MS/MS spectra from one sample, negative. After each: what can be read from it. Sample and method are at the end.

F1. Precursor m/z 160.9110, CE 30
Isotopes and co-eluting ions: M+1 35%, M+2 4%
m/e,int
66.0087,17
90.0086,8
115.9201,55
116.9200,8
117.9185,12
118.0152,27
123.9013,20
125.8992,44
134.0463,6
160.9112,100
Mass differences fit CO2 to 116.9200. tR 889 s.

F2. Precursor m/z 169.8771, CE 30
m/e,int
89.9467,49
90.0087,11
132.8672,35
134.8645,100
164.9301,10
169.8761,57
Likely inorganic or metal-containing ion. Confidence 0.80. The spectrum may be mixed. tR 895 s.

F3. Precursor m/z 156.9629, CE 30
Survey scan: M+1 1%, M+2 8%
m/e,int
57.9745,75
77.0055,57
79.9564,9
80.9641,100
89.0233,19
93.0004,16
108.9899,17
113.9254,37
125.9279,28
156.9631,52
Likely inorganic or metal-containing ion. Confidence 0.80. tR 897 s.

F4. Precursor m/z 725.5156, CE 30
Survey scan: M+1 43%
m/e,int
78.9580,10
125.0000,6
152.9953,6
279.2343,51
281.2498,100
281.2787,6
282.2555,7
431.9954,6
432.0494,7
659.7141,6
Likely formula C41H75O8P ([M-H]-, ion C41H74O8P-). tR 913 s.

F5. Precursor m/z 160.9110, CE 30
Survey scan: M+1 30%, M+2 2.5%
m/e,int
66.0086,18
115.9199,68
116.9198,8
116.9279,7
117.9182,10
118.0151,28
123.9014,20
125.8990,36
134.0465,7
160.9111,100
Mass differences fit CO2 to 116.9198. tR 916 s.

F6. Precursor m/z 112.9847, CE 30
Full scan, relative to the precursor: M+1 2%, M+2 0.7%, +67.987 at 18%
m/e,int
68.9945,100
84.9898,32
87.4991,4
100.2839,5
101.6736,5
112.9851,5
[M-H]- of C2HF3O2, probably Trifluoroacetic acid, O=C(O)C(F)(F)F. Confidence 0.81. tR 930 s.
Assigned peaks: 112.9851 = precursor | 84.9898 = CF3O- (loss of CO) | 68.9945 = CF3- (loss of CO2)
Chance of each structure for C2HF3O2 [M-H]-: Trifluoroacetic acid, O=C(O)C(F)(F)F, p=0.81 | not listed, p=0.19

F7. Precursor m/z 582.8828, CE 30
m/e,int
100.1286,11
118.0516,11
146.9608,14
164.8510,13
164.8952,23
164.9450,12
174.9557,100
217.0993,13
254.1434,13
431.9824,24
Likely inorganic or metal-containing ion. Confidence 0.65. The spectrum may be mixed. tR 933 s.

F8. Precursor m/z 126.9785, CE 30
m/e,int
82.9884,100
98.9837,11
Mass differences fit CO to 98.9837, CO2 to 82.9884. tR 937 s.

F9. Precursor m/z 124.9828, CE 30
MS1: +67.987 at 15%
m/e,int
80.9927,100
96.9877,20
Mass differences fit CO to 96.9877, CO2 to 80.9927. tR 939 s.

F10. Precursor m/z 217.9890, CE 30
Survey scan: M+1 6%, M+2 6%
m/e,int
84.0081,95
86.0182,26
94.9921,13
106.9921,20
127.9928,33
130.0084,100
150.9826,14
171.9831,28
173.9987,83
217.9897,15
Mass differences fit CO2 to 173.9987, CH2O2 to 171.9831. Tentative formulas, best first: C3H9NO6PS-, score 0.46. tR 940 s.

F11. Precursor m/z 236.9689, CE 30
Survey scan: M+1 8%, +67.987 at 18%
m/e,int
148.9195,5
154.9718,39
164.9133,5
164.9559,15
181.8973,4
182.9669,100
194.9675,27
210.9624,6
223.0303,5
Likely inorganic or metal-containing ion. Confidence 0.65. tR 942 s.

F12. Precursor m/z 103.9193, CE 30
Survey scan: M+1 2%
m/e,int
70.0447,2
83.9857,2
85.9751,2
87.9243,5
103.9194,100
Likely inorganic or metal-containing ion. Confidence 0.65. tR 944 s.

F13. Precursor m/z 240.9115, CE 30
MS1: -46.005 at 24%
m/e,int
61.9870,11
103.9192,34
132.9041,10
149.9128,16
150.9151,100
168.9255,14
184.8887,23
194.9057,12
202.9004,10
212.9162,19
Likely inorganic or metal-containing ion. Confidence 0.80. tR 948 s.

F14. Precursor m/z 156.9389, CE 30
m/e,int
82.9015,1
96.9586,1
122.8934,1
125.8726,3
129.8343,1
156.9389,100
Likely inorganic or metal-containing ion. Confidence 0.65. tR 960 s.

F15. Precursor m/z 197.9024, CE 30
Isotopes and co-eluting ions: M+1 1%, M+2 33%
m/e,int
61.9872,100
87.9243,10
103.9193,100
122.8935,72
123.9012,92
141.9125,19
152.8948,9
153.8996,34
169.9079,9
Likely inorganic or metal-containing ion. Confidence 0.80. tR 994 s.

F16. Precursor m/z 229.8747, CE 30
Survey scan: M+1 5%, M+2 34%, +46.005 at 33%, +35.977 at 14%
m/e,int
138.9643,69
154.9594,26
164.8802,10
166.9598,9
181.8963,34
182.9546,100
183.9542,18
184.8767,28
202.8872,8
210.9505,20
Likely inorganic or metal-containing ion. Confidence 0.80. tR 1002 s.

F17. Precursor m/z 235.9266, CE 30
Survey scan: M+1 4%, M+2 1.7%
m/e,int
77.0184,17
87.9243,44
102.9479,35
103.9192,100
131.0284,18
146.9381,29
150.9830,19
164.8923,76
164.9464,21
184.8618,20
Likely inorganic or metal-containing ion. Confidence 0.80. tR 1080 s.

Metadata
MS platform: Thermo Q Exactive Orbitrap
Preparation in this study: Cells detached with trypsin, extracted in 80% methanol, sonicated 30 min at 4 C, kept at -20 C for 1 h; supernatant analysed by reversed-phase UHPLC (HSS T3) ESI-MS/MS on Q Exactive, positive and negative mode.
Method: negative mode, reversed phase
Run type: pooled QC
This injection: chromatography: Reversed phase; Acquity UPLC HSS T3 (150 x 2.1mm,1.8um); material: Cultured cells
Data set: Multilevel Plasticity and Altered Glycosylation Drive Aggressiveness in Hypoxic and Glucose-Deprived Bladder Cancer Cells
